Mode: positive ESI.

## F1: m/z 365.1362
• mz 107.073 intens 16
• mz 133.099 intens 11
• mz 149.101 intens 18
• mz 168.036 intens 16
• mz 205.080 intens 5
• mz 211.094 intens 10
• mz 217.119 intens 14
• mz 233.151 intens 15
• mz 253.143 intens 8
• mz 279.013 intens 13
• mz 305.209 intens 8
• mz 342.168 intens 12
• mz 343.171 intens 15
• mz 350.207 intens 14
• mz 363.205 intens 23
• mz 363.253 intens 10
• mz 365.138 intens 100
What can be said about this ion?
Ion formula probably C20H22NaO5+. Another ion of the same compound would help confirm this. tR 308 s.

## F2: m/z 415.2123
• mz 110.084 intens 6
• mz 111.045 intens 11 "C6H7O2+"
• mz 115.961 intens 6
• mz 119.085 intens 100 "C9H11+"
• mz 120.090 intens 14
• mz 133.065 intens 6 "C9H9O+"
• mz 135.078 intens 15
• mz 172.064 intens 4
• mz 203.101 intens 4
• mz 205.089 intens 6
• mz 238.025 intens 6
• mz 239.078 intens 4
• mz 253.002 intens 4
• mz 281.134 intens 13 "C22H17+"
• mz 295.114 intens 3
• mz 305.133 intens 3
• mz 378.227 intens 3
• mz 385.133 intens 5
• mz 399.245 intens 5
• mz 413.203 intens 4
• mz 413.263 intens 12
• mz 415.207 intens 21 "C24H31O6+ (precursor)"
Annotation?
Likely formula C24H30O6 ([M+H]+, ion C24H31O6+). Confidence 0.79. tR 311 s.

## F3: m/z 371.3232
• mz 259.191 intens 3
• mz 268.262 intens 100 "C17H34NO+"
• mz 269.268 intens 15
• mz 270.269 intens 3
• mz 371.327 intens 11 "C21H43N2O3+ (precursor)"
What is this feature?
Ion formula probably C21H43N2O3+. Confidence 0.73. tR 313 s.

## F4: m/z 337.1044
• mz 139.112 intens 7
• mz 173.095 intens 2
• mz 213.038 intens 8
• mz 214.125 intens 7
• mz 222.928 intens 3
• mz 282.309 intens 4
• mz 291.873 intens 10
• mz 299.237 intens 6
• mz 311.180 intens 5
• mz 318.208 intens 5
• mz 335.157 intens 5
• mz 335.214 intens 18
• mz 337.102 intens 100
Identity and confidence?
Ion formula probably C18H18NaO5+. Another ion of the same compound would help confirm this. tR 313 s.

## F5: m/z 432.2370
• mz 99.040 intens 9
• mz 119.087 intens 73
• mz 120.091 intens 10
• mz 135.076 intens 11
• mz 147.066 intens 9 "C6H11O4+"
• mz 149.057 intens 8
• mz 187.109 intens 8
• mz 199.148 intens 7 "C15H19+"
• mz 281.139 intens 22 "C15H21O5+"
• mz 282.132 intens 11 "C14H20NO5+"
• mz 291.199 intens 9
• mz 299.192 intens 10
• mz 351.144 intens 9
• mz 353.235 intens 6
• mz 381.209 intens 7
• mz 389.189 intens 7
• mz 404.219 intens 8
• mz 415.213 intens 100 "C24H31O6+"
• mz 416.121 intens 9
• mz 416.215 intens 65
• mz 417.216 intens 8
• mz 430.228 intens 7
What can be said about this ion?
Tentatively Cc1ccc(C2OCC(C3OC(c4ccc(C)c(C)c4)OC3C(O)CO)O2)cc1C or a related isomer (C24H30O6, [M+NH4]+). This scan alone may not settle the call. Confidence 0.50. tR 314 s.
Possible structures for C24H30O6 [M+NH4]+ (probability): 6% CCc1ccc(C2OC3COC(c4ccc(CC)cc4)OC3C(C(O)CO)O2)cc1 | 5% Dimethyldibenzylidene sorbitol, Cc1ccc(C2OC3COC(c4ccc(C)c(C)c4)OC3C(C(O)CO)O2)cc1C | 5% Cc1ccc(C2OCC(C3OC(c4ccc(C)c(C)c4)OC3C(O)CO)O2)cc1C | 4% Cc1ccc(C2OCC(C(O)C(O)C3COC(c4ccc(C)c(C)c4)O3)O2)cc1C | 3% Cc1cc(C)cc(C2OC3COC(c4cc(C)cc(C)c4)OC3C(C(O)CO)O2)c1 | 77% other

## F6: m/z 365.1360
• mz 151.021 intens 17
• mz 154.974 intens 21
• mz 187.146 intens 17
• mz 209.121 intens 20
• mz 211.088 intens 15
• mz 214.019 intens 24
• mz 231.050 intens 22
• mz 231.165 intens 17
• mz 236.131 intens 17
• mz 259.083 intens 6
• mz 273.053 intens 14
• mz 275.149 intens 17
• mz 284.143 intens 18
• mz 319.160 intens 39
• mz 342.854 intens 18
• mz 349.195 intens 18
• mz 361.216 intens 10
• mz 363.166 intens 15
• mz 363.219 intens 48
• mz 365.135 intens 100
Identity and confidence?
Ion formula probably C20H22NaO5+. Another ion of the same compound would help confirm this. Some main peaks are unassigned, so the spectrum may be mixed. tR 320 s.

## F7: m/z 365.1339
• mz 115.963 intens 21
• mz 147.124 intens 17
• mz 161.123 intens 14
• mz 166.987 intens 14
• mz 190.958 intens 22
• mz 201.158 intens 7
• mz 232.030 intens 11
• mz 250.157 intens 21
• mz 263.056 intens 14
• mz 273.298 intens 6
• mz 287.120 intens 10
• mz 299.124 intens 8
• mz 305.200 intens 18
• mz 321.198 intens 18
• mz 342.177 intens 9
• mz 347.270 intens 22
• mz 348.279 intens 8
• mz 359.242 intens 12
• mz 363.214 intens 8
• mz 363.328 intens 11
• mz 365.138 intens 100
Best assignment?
Composition C20H22NaO5+; not identified further. Another ion of the same compound would help confirm this. tR 323 s.

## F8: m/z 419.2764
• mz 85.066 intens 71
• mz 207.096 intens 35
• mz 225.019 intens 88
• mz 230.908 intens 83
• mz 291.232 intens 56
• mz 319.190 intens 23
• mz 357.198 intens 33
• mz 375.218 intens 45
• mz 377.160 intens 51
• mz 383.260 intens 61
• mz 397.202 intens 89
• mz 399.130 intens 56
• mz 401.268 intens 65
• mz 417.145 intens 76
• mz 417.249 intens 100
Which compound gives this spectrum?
Ion formula probably C25H39O5+. This scan alone may not settle the call. tR 333 s.

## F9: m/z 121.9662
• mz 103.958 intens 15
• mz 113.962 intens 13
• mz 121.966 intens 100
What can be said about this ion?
Probably not a sample metabolite as such: iron adduct ion, FeC2H5NNa+. This scan alone may not settle the call. Confidence 0.89. tR 337 s.

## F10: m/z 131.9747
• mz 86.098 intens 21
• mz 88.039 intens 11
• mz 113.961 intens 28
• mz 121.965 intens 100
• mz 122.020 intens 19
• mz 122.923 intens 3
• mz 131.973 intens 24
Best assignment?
Probably not a sample metabolite as such: iron adduct ion, FeC2H6NO2+. Confidence 0.97. tR 337 s.

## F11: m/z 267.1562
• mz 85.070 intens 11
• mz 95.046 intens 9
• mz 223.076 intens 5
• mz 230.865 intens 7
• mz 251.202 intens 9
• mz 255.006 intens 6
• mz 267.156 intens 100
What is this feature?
Ion formula probably C15H23O4+. This scan alone may not settle the call. tR 341 s.

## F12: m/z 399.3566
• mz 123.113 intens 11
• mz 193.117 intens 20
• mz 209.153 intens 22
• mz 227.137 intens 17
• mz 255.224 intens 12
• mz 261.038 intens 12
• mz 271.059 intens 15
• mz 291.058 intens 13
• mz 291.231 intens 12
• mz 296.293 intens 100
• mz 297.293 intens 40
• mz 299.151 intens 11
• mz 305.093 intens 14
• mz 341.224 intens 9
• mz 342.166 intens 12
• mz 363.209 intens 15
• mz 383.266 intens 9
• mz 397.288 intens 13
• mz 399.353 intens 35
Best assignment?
Ion formula probably C23H47N2O3+. Some main peaks are unassigned, so the spectrum may be mixed. tR 351 s.

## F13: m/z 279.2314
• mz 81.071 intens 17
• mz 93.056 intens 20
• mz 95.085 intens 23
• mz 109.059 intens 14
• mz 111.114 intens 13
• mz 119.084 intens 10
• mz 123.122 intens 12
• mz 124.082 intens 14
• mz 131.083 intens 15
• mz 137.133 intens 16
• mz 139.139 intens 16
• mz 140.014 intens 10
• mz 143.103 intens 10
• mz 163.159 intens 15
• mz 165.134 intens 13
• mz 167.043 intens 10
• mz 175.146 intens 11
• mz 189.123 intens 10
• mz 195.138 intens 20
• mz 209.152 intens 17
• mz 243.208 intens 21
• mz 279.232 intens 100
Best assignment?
Composition C18H31O2+; not identified further. tR 355 s.

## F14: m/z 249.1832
• mz 173.116 intens 3
• mz 175.113 intens 4
• mz 193.121 intens 26 "C12H17O2+"
• mz 233.073 intens 2
• mz 233.146 intens 3
• mz 249.183 intens 100 "C16H25O2+ (precursor)"
Best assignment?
Ion formula probably C16H25O2+. Confidence 0.72. tR 357 s.

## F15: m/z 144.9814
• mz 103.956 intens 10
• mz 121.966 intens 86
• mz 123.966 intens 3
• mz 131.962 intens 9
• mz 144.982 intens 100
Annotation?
Likely inorganic or metal-containing ion. Confidence 0.80. tR 358 s.

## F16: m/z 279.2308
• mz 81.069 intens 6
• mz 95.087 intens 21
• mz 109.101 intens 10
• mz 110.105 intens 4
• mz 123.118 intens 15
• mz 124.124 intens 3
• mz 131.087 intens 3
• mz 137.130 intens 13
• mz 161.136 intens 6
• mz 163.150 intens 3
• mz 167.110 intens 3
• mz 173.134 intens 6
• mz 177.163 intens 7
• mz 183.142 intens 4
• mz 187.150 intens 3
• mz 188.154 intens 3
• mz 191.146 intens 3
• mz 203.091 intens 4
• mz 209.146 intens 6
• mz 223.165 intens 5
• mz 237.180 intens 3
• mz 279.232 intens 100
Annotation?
Composition C18H31O2+; not identified further. tR 358 s.

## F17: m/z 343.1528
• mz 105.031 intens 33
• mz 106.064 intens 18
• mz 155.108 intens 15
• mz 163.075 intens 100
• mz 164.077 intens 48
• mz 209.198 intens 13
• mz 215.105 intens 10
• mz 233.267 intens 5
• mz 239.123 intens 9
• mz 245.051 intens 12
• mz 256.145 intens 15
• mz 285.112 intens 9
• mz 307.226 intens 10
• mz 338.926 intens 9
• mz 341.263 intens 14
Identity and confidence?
Composition C20H23O5+; not identified further. This scan alone may not settle the call. tR 360 s.

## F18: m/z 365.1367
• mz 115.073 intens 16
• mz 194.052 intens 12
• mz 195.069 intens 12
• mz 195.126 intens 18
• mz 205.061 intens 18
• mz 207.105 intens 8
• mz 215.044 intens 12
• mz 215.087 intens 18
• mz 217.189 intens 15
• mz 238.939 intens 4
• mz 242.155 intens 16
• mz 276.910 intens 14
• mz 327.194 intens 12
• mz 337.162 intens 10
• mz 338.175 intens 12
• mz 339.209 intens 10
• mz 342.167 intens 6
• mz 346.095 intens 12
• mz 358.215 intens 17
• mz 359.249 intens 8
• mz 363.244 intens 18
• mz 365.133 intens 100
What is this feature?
Composition C20H22NaO5+; not identified further. Another ion of the same compound would help confirm this. Some main peaks are unassigned, so the spectrum may be mixed. tR 361 s.

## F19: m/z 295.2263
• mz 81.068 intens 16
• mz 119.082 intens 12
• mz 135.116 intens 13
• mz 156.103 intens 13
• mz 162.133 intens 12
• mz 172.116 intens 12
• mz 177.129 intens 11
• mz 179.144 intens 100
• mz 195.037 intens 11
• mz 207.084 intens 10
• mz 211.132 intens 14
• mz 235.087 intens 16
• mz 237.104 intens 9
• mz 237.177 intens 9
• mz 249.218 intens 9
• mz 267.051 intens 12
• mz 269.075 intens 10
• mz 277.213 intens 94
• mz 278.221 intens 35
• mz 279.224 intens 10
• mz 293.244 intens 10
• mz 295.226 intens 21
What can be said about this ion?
Composition C18H31O3+; not identified further. This scan alone may not settle the call. tR 365 s.

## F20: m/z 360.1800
• mz 83.020 intens 6
• mz 105.033 intens 17 "C7H5O+"
• mz 139.109 intens 4
• mz 149.005 intens 5
• mz 163.074 intens 100 "C10H11O2+"
• mz 164.076 intens 12
• mz 223.087 intens 4
• mz 299.265 intens 4
• mz 343.160 intens 4
• mz 358.165 intens 4
Annotation?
Tentatively Di(propylene glycol) dibenzoate, CC(COCC(C)OC(=O)c1ccccc1)OC(=O)c1ccccc1 or a related isomer (C20H22O5, [M+NH4]+). This scan alone may not settle the call. Confidence 0.60. tR 367 s.
Possible structures for C20H22O5 [M+NH4]+ (probability): 26% Di(propylene glycol) dibenzoate, CC(COCC(C)OC(=O)c1ccccc1)OC(=O)c1ccccc1 | 9% 2-(2-benzoyloxypropoxy)propyl benzoate, CC(COC(=O)c1ccccc1)OCC(C)OC(=O)c1ccccc1 | 8% 2-(1-benzoyloxypropan-2-yloxy)propyl benzoate, CC(COC(=O)c1ccccc1)OC(C)COC(=O)c1ccccc1 | 6% 3-(3-benzoyloxypropoxy)propyl benzoate, O=C(OCCCOCCCOC(=O)c1ccccc1)c1ccccc1 | 51% other

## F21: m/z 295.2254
• mz 91.053 intens 15 "C7H7+"
• mz 97.065 intens 9 "C6H9O+"
• mz 99.080 intens 11 "C6H11O+"
• mz 115.078 intens 10
• mz 121.101 intens 12 "C9H13+"
• mz 153.052 intens 9
• mz 163.112 intens 12 "C11H15O+"
• mz 165.004 intens 7
• mz 184.143 intens 7
• mz 199.148 intens 17 "C15H19+"
• mz 215.024 intens 8
• mz 217.078 intens 7
• mz 235.129 intens 7
• mz 235.169 intens 12 "C15H23O2+"
• mz 241.185 intens 7
• mz 242.195 intens 8
• mz 251.200 intens 8 "C16H27O2+"
• mz 263.023 intens 11
• mz 267.164 intens 10
• mz 277.216 intens 100 "C18H29O2+"
• mz 278.219 intens 19
• mz 295.228 intens 28 "C18H31O3+ (precursor)"
What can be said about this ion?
Likely formula C18H30O3 ([M+H]+, ion C18H31O3+). Confidence 0.90. tR 367 s.

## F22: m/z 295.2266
• mz 95.049 intens 8 "C6H7O+"
• mz 95.084 intens 8 "C7H11+"
• mz 97.064 intens 7 "C6H9O+"
• mz 123.115 intens 9 "C9H15+"
• mz 125.103 intens 9
• mz 127.117 intens 11
• mz 131.085 intens 7 "C10H11+"
• mz 161.135 intens 13
• mz 179.145 intens 13
• mz 194.118 intens 8
• mz 204.176 intens 9
• mz 235.243 intens 7
• mz 241.185 intens 7
• mz 255.228 intens 6
• mz 259.208 intens 10
• mz 261.184 intens 9 "C17H25O2+"
• mz 277.214 intens 100 "C18H29O2+"
• mz 278.224 intens 20
• mz 279.226 intens 5
• mz 290.866 intens 9
• mz 293.212 intens 10
• mz 295.228 intens 33 "C18H31O3+ (precursor)"
Identity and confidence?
Composition C18H31O3+; not identified further. Confidence 1.00. tR 368 s.

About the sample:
MS platform: maXis
Run type: blank
Data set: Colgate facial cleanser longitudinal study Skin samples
Tags: Facial cleanser, skin, temporal
MassIVE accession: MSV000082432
